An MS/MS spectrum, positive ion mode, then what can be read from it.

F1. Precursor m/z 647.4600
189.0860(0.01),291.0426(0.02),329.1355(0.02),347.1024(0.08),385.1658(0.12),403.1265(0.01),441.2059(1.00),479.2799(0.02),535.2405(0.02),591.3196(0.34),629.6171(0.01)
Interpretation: Ion formula C42H64O3P+; adduct and structure open. A better scan would help confirm this. Much of the strong signal is not assigned to this ion. Eluted at 24.6 min.

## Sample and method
Species: Homo sapiens
MS platform: LTQ Velos ETD
Material: blood plasma
Clinical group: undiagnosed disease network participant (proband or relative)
Method: LC-MS/MS lipidomics, positive mode
Dataset: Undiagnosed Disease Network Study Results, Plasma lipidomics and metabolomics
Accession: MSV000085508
